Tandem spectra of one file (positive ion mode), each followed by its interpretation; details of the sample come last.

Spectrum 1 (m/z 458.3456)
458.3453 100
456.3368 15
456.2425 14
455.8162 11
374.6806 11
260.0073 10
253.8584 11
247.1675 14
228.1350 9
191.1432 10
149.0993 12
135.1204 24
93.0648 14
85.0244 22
Best ion formula, uncertain: C25H48NO6+. This scan alone may not settle the call. Elutes at 6.4 min.

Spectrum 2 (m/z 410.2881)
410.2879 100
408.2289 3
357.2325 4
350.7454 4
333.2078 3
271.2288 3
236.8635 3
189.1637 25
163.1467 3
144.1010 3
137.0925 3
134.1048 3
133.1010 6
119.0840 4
Best ion formula, uncertain: C23H40NO5+. This scan alone may not settle the call. Elutes at 6.2 min.
Peak formulas, by exact mass: 133.1010 C10H13+; 144.1010 C7H14NO2+; 163.1467 C12H19+; 189.1637 C14H21+; 271.2288 C19H29N+•; 410.2879 C23H40NO5+ (precursor)

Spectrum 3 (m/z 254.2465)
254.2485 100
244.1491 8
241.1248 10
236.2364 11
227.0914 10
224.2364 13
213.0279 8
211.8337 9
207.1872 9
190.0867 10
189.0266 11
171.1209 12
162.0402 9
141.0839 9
Best ion formula, uncertain: C16H32NO+. This scan alone may not settle the call. Elutes at 6.1 min.

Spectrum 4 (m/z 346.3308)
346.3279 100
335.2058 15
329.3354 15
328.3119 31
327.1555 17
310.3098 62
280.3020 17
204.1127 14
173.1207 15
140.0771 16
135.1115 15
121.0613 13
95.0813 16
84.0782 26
Best ion formula, uncertain: C20H44NO3+. Elutes at 6.1 min.

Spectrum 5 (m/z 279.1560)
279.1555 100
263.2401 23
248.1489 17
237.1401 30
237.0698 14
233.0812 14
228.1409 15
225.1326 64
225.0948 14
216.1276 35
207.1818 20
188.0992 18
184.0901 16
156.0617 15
Best ion formula, uncertain: C14H24NaO4+. This scan alone may not settle the call. Some main peaks are unassigned, so the spectrum may be mixed. Elutes at 6.3 min.

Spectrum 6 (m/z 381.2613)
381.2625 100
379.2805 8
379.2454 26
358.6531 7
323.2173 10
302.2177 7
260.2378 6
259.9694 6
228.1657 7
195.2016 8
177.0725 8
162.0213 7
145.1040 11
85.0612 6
Best ion formula, uncertain: C22H37O5+. This scan alone may not settle the call. Elutes at 6.4 min.

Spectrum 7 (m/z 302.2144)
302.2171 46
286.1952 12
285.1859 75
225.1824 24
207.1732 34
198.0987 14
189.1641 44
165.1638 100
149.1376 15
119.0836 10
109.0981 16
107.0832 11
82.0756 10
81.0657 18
Best ion formula, uncertain: C16H32NO2S+. This scan alone may not settle the call. Elutes at 6.0 min.
Peak formulas, by exact mass: 165.1638 C12H21+ (loss of C4H11NO2S); 189.1641 C14H21+ (loss of C2H11NO2S); 207.1732 C14H23O+ (loss of C2H9NOS); 285.1859 C16H29O2S+ (loss of NH3); 302.2171 C16H32NO2S+ (precursor)

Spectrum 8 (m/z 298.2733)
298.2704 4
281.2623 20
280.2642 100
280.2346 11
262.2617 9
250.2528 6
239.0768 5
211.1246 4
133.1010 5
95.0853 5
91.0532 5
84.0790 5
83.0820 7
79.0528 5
Ion formula C18H36NO2+; adduct and structure open. Elutes at 6.4 min.

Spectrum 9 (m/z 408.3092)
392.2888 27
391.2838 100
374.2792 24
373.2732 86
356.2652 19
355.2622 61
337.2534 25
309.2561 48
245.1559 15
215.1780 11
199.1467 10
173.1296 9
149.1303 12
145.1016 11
Tentatively 12-Ketolithocholic acid, CC(CCC(=O)O)C1CCC2C3CCC4CC(O)CCC4(C)C3CC(=O)C12C (C24H38O4, [M+NH4]+). Elutes at 6.4 min.
Chance of each structure for C24H38O4 [M+NH4]+: 12-Ketolithocholic acid, CC(CCC(=O)O)C1CCC2C3CCC4CC(O)CCC4(C)C3CC(=O)C12C, p=0.55; 7beta-Hydroxy-12-oxo-5beta-cholan-24-oic Acid, CC(CCC(=O)O)C1CCC2C3C(O)CC4CCCCC4(C)C3CC(=O)C12C, p=0.07; 3a,7k-chenodeoxy-cholic-acid, CC(CCC(=O)O)C1CCC2C3C(=O)CC4CC(O)CCC4(C)C3CCC12C, p=0.06; not listed, p=0.32
Peak formulas, by exact mass: 199.1467 C15H19+; 215.1780 C16H23+ (loss of C8H19NO4); 309.2561 C23H33+ (loss of CH9NO4); 355.2622 C24H35O2+ (loss of 2 H2O + NH3); 373.2732 C24H37O3+ (loss of H2O + NH3); 391.2838 C24H39O4+ (loss of NH3)

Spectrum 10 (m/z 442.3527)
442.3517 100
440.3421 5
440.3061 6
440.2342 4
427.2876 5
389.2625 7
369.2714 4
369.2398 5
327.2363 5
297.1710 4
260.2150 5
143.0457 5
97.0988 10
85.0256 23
Best ion formula, uncertain: C25H48NO5+. This scan alone may not settle the call. Elutes at 6.2 min.

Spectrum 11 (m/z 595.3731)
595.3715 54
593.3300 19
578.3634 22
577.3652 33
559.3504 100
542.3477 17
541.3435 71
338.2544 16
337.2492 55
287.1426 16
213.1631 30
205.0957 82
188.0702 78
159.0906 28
Tentatively Trp-CA, CC(CCC(=O)NC(Cc1c[nH]c2ccccc12)C(=O)O)C1CCC2C3C(O)CC4CC(O)CCC4(C)C3CC(O)C12C (C35H50N2O6, [M+H]+). Class: Steroids and steroid derivatives. Elutes at 6.1 min.
Chance of each structure for C35H50N2O6 [M+H]+: Trp-CA, CC(CCC(=O)NC(Cc1c[nH]c2ccccc12)C(=O)O)C1CCC2C3C(O)CC4CC(O)CCC4(C)C3CC(O)C12C, p=0.64; CC(CCC(=O)n1cc(CC(N)C(=O)O)c2ccccc21)C1CCC2C3C(O)CC4CC(O)CCC4(C)C3CC(O)C12C, p=0.04; not listed, p=0.32
Peak formulas, by exact mass: 159.0906 C10H11N2+; 188.0702 C11H10NO2+; 205.0957 C11H13N2O2+; 213.1631 C16H21+; 287.1426 C21H19O+; 541.3435 C35H45N2O3+ (loss of 3 H2O); 559.3504 C35H47N2O4+ (loss of 2 H2O); 595.3715 C35H51N2O6+ (precursor)

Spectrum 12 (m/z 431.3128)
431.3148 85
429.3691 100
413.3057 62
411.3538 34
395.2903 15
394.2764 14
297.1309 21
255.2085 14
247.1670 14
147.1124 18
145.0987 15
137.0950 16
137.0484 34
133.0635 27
Ion formula C27H43O4+; adduct and structure open. This scan alone may not settle the call. Some main peaks are unassigned, so the spectrum may be mixed. Elutes at 6.1 min.

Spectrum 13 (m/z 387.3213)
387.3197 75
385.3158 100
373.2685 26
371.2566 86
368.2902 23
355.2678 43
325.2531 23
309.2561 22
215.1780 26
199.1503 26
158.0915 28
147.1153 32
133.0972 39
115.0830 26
Ion formula C21H43N2O4+; adduct and structure open. This scan alone may not settle the call. Some main peaks are unassigned, so the spectrum may be mixed. Elutes at 6.4 min.

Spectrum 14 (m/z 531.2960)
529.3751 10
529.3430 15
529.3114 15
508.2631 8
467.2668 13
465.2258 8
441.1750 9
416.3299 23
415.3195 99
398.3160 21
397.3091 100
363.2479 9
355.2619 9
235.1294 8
Best ion formula, uncertain: C27H47O8S+. Some main peaks are unassigned, so the spectrum may be mixed. Elutes at 5.9 min.

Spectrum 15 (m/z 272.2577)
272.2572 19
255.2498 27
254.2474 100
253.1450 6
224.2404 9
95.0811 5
Ion C16H34NO2+, likely [M+H]+ of C16H33NO2; structure open. This scan alone may not settle the call. Elutes at 6.1 min.
Peak formulas, by exact mass: 254.2474 C16H32NO+ (loss of H2O); 272.2572 C16H34NO2+ (precursor)

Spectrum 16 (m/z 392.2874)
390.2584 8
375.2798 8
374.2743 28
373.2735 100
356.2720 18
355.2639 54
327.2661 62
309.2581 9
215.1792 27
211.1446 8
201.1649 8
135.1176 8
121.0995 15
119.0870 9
Ion C24H39O4+, likely [M+H]+ of C24H38O4; structure open. The selected precursor is its M+1 isotope peak. Elutes at 5.9 min.

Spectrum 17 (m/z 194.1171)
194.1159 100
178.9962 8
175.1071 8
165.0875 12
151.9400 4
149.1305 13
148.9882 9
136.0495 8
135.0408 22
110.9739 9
Best ion formula, uncertain: C11H16NO2+. Elutes at 6.2 min.

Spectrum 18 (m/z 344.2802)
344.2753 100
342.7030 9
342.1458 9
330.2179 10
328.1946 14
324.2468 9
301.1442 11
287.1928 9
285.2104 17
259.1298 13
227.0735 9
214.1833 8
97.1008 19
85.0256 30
Small ions: 97.1008 C7H13+. Elutes at 6.2 min.

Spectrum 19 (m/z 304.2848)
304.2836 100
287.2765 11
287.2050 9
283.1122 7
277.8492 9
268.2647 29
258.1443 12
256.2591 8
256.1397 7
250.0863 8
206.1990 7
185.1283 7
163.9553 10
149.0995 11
Ion formula C17H38NO3+; adduct and structure open. This scan alone may not settle the call. Elutes at 6.3 min.

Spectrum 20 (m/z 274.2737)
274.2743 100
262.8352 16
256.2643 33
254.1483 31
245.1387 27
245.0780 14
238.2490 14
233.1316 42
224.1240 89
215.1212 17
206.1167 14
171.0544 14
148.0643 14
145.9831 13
Best ion formula, uncertain: C16H36NO2+. Some main peaks are unassigned, so the spectrum may be mixed. Elutes at 6.4 min.

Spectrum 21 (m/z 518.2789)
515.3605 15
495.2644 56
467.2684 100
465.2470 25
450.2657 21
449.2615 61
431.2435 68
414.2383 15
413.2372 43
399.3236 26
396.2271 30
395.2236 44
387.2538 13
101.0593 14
Tentative formulas, best first: C25H46NO6P2+ (score 0.20, explains 77%). Elutes at 5.9 min.

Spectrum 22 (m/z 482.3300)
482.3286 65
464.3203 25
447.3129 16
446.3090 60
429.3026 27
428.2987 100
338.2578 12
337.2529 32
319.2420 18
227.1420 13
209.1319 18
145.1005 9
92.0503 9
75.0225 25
[M+H]+ of C27H47NO4S; a weak lead is CSCCNC(=O)CCC(C)C1CCC2C3C(O)CC4CC(O)CCC4(C)C3CC(O)C12C or something close to it. Elutes at 5.9 min.
Chance of each structure for C27H47NO4S [M+H]+: CSCCNC(=O)CCC(C)C1CCC2C3C(O)CC4CC(O)CCC4(C)C3CC(O)C12C, p=0.41; CSCCNC(=O)CCC(C)C1CCC2C3C(O)C(O)C4CC(O)CCC4(C)C3CCC12C, p=0.12; not listed, p=0.47
Peak formulas, by exact mass: 145.1005 C11H13+; 209.1319 C16H17+; 227.1420 C16H19O+; 428.2987 C27H42NOS+ (loss of 3 H2O); 446.3090 C27H44NO2S+ (loss of 2 H2O); 464.3203 C27H46NO3S+ (loss of H2O); 482.3286 C27H48NO4S+ (precursor)

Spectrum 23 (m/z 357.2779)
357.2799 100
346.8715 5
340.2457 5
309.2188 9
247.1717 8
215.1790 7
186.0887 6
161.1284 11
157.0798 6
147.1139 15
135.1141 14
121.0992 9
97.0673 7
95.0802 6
Ion formula C24H37O2+; adduct and structure open. This scan alone may not settle the call. Elutes at 6.2 min.

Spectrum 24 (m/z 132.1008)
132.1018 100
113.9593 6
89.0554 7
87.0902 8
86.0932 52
Best ion formula, uncertain: C6H14NO2+. This scan alone may not settle the call. Elutes at 6.0 min.

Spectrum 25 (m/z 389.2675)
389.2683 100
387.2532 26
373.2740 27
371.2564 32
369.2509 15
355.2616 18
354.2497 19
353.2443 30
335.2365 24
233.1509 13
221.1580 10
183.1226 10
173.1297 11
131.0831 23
Ion formula C24H37O4+; adduct and structure open. Elutes at 6.0 min.

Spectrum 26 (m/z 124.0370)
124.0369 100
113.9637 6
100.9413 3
Reads as inorganic or metal-containing ion. This scan alone may not settle the call. Elutes at 6.4 min.

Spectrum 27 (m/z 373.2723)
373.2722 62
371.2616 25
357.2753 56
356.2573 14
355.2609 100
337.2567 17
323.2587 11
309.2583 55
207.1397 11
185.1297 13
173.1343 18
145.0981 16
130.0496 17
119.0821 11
Ion formula C24H37O3+; adduct and structure open. Possibly formed in the source. Elutes at 6.4 min.

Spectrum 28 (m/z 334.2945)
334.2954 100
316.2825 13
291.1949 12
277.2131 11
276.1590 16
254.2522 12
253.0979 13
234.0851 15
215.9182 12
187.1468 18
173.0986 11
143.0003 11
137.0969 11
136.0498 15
Best ion formula, uncertain: C18H40NO4+. This scan alone may not settle the call. Some main peaks are unassigned, so the spectrum may be mixed. Elutes at 6.2 min.

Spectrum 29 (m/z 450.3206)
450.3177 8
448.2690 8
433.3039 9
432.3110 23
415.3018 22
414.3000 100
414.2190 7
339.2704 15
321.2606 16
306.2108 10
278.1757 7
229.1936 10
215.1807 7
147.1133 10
Tentatively glycodeoxycholic acid, CC(CCC(=O)NCC(=O)O)C1CCC2C3CCC4CC(O)CCC4(C)C3CC(O)C12C (C26H43NO5, [M+H]+). Elutes at 6.0 min.
Chance of each structure for C26H43NO5 [M+H]+: glycodeoxycholic acid, CC(CCC(=O)NCC(=O)O)C1CCC2C3CCC4CC(O)CCC4(C)C3CC(O)C12C, p=0.56; Glycohyodeoxycholic acid, CC(CCC(=O)NCC(=O)O)C1CCC2C3CC(O)C4CC(O)CCC4(C)C3CCC12C, p=0.11; not listed, p=0.33
Peak formulas, by exact mass: 229.1936 C17H25+; 321.2606 C17H37O5+ (loss of C9H7N); 414.3000 C26H40NO3+ (loss of 2 H2O); 432.3110 C26H42NO4+ (loss of H2O); 450.3177 C26H44NO5+ (precursor)

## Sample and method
Organism: Mus musculus
Instrument: maXis
Preparation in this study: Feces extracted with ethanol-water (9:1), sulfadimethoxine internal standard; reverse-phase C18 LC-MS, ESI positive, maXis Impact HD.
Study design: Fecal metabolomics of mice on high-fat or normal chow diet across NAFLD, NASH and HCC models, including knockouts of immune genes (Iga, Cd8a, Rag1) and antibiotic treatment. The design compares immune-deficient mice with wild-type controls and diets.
Run details: treatment: high-fat diet; time: 11 months; extract: ethanol-water (9:1); antibiotics: none; material: feces; genotype: Iga knockout; method: reverse phase C18, ESI positive, maXis Impact HD; health: NASH, HCC, no IgA; strain: C57Bl/6
Study: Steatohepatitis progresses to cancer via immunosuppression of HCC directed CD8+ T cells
